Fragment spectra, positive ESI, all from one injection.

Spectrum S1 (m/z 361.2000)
361.1983 ... 1.00 "C17H25N6O3+ precursor"
215.1400 ... 0.26 "C10H19N2O3+"
197.1285 ... 0.10 "C10H17N2O2+"
175.1195 ... 0.70 "C6H15N4O2+"
159.0918 ... 0.25 "C10H11N2+"
147.1132 ... 0.10 "C6H15N2O2+"
129.1025 ... 0.28 "C6H13N2O+"
120.0810 ... 0.39 "C8H10N+"
118.0862 ... 0.20 "C5H12NO2+"
110.0714 ... 0.30 "C5H8N3+"
86.0967 ... 0.96 "C5H12N+"
84.0811 ... 0.31 "C5H10N+"
72.0811 ... 0.34 "C4H10N+"
70.0655 ... 0.48 "C4H8N+"
Assignment: Tentatively tryptophylarginine, NC(N)=NCCCC(NC(=O)C(N)Cc1c[nH]c2ccccc12)C(=O)O or a related isomer (C17H24N6O3, [M+H]+). Estimated probability 0.51. Observed at 105 s.
Possible structures for C17H24N6O3 [M+H]+ (probability): tryptophylarginine, NC(N)=NCCCC(NC(=O)C(N)Cc1c[nH]c2ccccc12)C(=O)O: 0.39 | N=C(N)NCCCC(N)C(=O)NC(Cc1c[nH]c2ccccc12)C(=O)O: 0.03 | not listed: 0.58

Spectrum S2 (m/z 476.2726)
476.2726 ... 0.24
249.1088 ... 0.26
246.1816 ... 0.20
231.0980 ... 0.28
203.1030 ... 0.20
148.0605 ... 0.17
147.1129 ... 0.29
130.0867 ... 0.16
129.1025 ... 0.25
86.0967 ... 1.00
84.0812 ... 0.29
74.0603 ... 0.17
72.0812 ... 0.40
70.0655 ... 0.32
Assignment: Low-mass fragments fit 147.1129 C6H15N2O2+, 130.0867 C6H12NO2+, 129.1025 C6H13N2O+, 86.0967 C5H12N+, 84.0812 C5H10N+, 74.0603 C3H8NO+, 72.0812 C4H10N+, 70.0655 C4H8N+. Possible markers: 86.0967 (leucine or isoleucine immonium), 84.0812 (lysine or pipecolate immonium), 70.0655 (proline immonium). Observed at 113 s.

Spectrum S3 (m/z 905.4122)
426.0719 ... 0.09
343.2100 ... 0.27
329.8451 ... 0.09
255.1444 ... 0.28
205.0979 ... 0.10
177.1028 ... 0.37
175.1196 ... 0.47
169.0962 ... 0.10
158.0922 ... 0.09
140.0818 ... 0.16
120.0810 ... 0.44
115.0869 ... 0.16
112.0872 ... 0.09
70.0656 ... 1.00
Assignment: Low-mass fragments fit 158.0922 C6H12N3O2+, 140.0818 C6H10N3O+, 120.0810 C8H10N+, 115.0869 C5H11N2O+, 112.0872 C5H10N3+, 70.0656 C4H8N+. Possible markers: 120.0810 (phenylalanine immonium), 70.0656 (proline immonium). Observed at 118 s.

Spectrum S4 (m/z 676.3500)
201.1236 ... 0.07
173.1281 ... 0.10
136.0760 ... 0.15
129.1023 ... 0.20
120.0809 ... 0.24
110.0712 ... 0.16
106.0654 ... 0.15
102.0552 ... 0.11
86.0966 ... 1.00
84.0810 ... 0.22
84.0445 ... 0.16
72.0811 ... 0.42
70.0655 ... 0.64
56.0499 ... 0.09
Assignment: Low-mass fragments fit 136.0760 C8H10NO+, 129.1023 C6H13N2O+, 120.0809 C8H10N+, 110.0712 C5H8N3+, 106.0654 C7H8N+, 102.0552 C4H8NO2+, 86.0966 C5H12N+, 84.0810 C5H10N+, 84.0445 C4H6NO+, 72.0811 C4H10N+, 70.0655 C4H8N+, 56.0499 C3H6N+. Possible markers: 120.0809 (phenylalanine immonium), 110.0712 (histidine immonium), 86.0966 (leucine or isoleucine immonium). Observed at 206 s.

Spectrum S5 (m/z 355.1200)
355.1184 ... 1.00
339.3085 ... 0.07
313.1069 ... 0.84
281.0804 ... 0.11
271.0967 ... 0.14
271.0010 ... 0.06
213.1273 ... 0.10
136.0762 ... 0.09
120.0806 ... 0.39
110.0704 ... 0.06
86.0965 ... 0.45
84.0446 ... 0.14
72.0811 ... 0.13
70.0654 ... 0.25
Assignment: Low-mass fragments fit 136.0762 C8H10NO+, 120.0806 C8H10N+, 86.0965 C5H12N+, 84.0446 C4H6NO+, 72.0811 C4H10N+, 70.0654 C4H8N+. Possible markers: 120.0806 (phenylalanine immonium), 86.0965 (leucine or isoleucine immonium), 84.0446 (glutamate or glutamine fragment). Observed at 214 s.

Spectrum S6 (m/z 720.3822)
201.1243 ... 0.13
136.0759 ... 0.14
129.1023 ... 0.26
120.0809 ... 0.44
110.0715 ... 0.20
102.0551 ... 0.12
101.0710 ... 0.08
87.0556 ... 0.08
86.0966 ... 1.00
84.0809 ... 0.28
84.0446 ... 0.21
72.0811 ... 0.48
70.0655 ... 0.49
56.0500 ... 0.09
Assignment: Low-mass fragments fit 136.0759 C8H10NO+, 129.1023 C6H13N2O+, 120.0809 C8H10N+, 110.0715 C5H8N3+, 102.0551 C4H8NO2+, 101.0710 C4H9N2O+, 87.0556 C3H7N2O+, 86.0966 C5H12N+, 84.0809 C5H10N+, 84.0446 C4H6NO+, 72.0811 C4H10N+, 70.0655 C4H8N+, 56.0500 C3H6N+. Possible markers: 120.0809 (phenylalanine immonium), 110.0715 (histidine immonium), 86.0966 (leucine or isoleucine immonium). Observed at 243 s.

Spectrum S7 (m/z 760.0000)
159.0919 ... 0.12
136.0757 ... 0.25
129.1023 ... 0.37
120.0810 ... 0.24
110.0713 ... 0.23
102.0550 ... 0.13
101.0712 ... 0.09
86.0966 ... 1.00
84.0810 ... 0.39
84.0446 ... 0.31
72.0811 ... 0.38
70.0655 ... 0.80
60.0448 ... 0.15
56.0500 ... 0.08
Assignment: Low-mass fragments fit 159.0919 C10H11N2+, 136.0757 C8H10NO+, 129.1023 C6H13N2O+, 120.0810 C8H10N+, 110.0713 C5H8N3+, 102.0550 C4H8NO2+, 101.0712 C4H9N2O+, 86.0966 C5H12N+, 84.0810 C5H10N+, 84.0446 C4H6NO+, 72.0811 C4H10N+, 70.0655 C4H8N+, 60.0448 C2H6NO+, 56.0500 C3H6N+. Possible markers: 136.0757 (tyrosine immonium), 120.0810 (phenylalanine immonium), 110.0713 (histidine immonium). Observed at 262 s.

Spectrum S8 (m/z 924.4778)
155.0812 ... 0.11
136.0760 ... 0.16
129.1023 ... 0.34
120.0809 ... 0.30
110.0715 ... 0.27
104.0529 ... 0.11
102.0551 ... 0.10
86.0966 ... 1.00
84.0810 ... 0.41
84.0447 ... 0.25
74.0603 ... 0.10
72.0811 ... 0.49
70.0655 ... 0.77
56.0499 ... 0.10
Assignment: Low-mass fragments fit 136.0760 C8H10NO+, 129.1023 C6H13N2O+, 120.0809 C8H10N+, 110.0715 C5H8N3+, 102.0551 C4H8NO2+, 86.0966 C5H12N+, 84.0810 C5H10N+, 84.0447 C4H6NO+, 74.0603 C3H8NO+, 72.0811 C4H10N+, 70.0655 C4H8N+, 56.0499 C3H6N+. Possible markers: 136.0760 (tyrosine immonium), 120.0809 (phenylalanine immonium), 110.0715 (histidine immonium). Observed at 272 s.

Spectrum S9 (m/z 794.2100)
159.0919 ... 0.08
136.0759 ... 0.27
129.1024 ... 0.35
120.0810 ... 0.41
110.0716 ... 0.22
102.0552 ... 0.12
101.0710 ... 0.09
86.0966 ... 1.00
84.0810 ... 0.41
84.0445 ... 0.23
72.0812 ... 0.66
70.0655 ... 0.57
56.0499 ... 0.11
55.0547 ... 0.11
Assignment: Low-mass fragments fit 159.0919 C10H11N2+, 136.0759 C8H10NO+, 129.1024 C6H13N2O+, 120.0810 C8H10N+, 110.0716 C5H8N3+, 102.0552 C4H8NO2+, 101.0710 C4H9N2O+, 86.0966 C5H12N+, 84.0810 C5H10N+, 84.0445 C4H6NO+, 72.0812 C4H10N+, 70.0655 C4H8N+, 56.0499 C3H6N+, 55.0547 C4H7+. Possible markers: 136.0759 (tyrosine immonium), 120.0810 (phenylalanine immonium), 110.0716 (histidine immonium). Observed at 283 s.

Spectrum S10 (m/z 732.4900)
136.0762 ... 0.33 "C8H10NO+"
129.1021 ... 0.26 "C6H13N2O+"
120.0808 ... 0.34 "C8H10N+"
110.0714 ... 0.16 "C5H8N3+"
104.0532 ... 0.05
101.0710 ... 0.06 "C4H9N2O+"
86.0965 ... 1.00 "C5H12N+"
84.0809 ... 0.26 "C5H10N+"
84.0446 ... 0.27 "C4H6NO+"
74.0602 ... 0.06 "C3H8NO+"
72.0811 ... 0.52 "C4H10N+"
70.0654 ... 0.34 "C4H8N+"
56.0500 ... 0.05 "C3H6N+"
55.0547 ... 0.07 "C4H7+"
Assignment: Tentative composition C39H66N5O8+. Estimated probability 0.53. Observed at 308 s.
Possible structures for C39H65N5O8 [M+H]+ (probability): Monomethyl auristatin F, CCC(C)C(C(CC(=O)N1CCCC1C(OC)C(C)C(=O)NC(Cc1ccccc1)C(=O)O)OC)N(C)C(=O)C(NC(=O)C(NC)C(C)C)C(C)C: 0.43 | not listed: 0.57

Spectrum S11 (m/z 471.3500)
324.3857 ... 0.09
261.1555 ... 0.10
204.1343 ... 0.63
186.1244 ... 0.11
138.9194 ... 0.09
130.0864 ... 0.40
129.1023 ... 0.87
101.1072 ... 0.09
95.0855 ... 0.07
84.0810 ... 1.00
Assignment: Low-mass fragments fit 130.0864 C6H12NO2+, 129.1023 C6H13N2O+, 101.1072 C5H13N2+, 95.0855 C7H11+, 84.0810 C5H10N+. Possible markers: 84.0810 (lysine or pipecolate immonium). Observed at 309 s.

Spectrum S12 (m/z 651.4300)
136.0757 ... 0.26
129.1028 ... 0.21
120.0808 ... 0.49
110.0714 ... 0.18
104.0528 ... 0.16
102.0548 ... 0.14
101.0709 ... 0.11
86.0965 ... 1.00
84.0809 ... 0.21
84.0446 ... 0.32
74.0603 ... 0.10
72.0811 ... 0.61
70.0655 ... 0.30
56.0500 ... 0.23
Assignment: Low-mass fragments fit 136.0757 C8H10NO+, 129.1028 C6H13N2O+, 120.0808 C8H10N+, 110.0714 C5H8N3+, 102.0548 C4H8NO2+, 101.0709 C4H9N2O+, 86.0965 C5H12N+, 84.0809 C5H10N+, 84.0446 C4H6NO+, 74.0603 C3H8NO+, 72.0811 C4H10N+, 70.0655 C4H8N+, 56.0500 C3H6N+. Possible markers: 136.0757 (tyrosine immonium), 120.0808 (phenylalanine immonium), 110.0714 (histidine immonium). Observed at 312 s.

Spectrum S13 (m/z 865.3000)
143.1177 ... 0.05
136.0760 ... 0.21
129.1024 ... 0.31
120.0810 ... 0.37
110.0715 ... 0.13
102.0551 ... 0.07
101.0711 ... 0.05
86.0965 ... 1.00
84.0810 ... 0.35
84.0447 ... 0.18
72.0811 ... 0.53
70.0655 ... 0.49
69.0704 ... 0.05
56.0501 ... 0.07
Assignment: Low-mass fragments fit 136.0760 C8H10NO+, 129.1024 C6H13N2O+, 120.0810 C8H10N+, 110.0715 C5H8N3+, 102.0551 C4H8NO2+, 101.0711 C4H9N2O+, 86.0965 C5H12N+, 84.0810 C5H10N+, 84.0447 C4H6NO+, 72.0811 C4H10N+, 70.0655 C4H8N+, 69.0704 C5H9+, 56.0501 C3H6N+. Possible markers: 136.0760 (tyrosine immonium), 120.0810 (phenylalanine immonium), 86.0965 (leucine or isoleucine immonium). Observed at 312 s.

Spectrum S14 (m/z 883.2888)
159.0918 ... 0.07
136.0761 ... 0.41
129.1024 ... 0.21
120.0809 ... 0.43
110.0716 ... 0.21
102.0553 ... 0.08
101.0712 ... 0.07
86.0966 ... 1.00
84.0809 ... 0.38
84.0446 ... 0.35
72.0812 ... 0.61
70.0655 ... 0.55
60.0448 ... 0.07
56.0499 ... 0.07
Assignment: Low-mass fragments fit 159.0918 C10H11N2+, 136.0761 C8H10NO+, 129.1024 C6H13N2O+, 120.0809 C8H10N+, 110.0716 C5H8N3+, 102.0553 C4H8NO2+, 101.0712 C4H9N2O+, 86.0966 C5H12N+, 84.0809 C5H10N+, 84.0446 C4H6NO+, 72.0812 C4H10N+, 70.0655 C4H8N+, 60.0448 C2H6NO+, 56.0499 C3H6N+. Possible markers: 136.0761 (tyrosine immonium), 120.0809 (phenylalanine immonium), 110.0716 (histidine immonium). Observed at 323 s.

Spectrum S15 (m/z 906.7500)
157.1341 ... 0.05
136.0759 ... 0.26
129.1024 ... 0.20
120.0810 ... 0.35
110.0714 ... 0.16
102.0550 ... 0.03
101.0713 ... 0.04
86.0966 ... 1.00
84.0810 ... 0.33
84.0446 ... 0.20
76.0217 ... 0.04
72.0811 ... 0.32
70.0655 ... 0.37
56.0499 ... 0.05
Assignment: Low-mass fragments fit 157.1341 C8H17N2O+, 136.0759 C8H10NO+, 129.1024 C6H13N2O+, 120.0810 C8H10N+, 110.0714 C5H8N3+, 86.0966 C5H12N+, 84.0810 C5H10N+, 84.0446 C4H6NO+, 72.0811 C4H10N+, 70.0655 C4H8N+. Possible markers: 136.0759 (tyrosine immonium), 120.0810 (phenylalanine immonium), 110.0714 (histidine immonium). Observed at 326 s.

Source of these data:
Organism: Mus musculus
Mass spectrometer: Q Exactive
Study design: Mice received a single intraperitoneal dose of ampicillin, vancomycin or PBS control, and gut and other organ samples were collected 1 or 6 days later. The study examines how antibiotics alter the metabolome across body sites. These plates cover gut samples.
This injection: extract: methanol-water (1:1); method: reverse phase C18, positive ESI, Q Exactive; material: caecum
Data set: ABX 3D Mouse Plates 1-16
MassIVE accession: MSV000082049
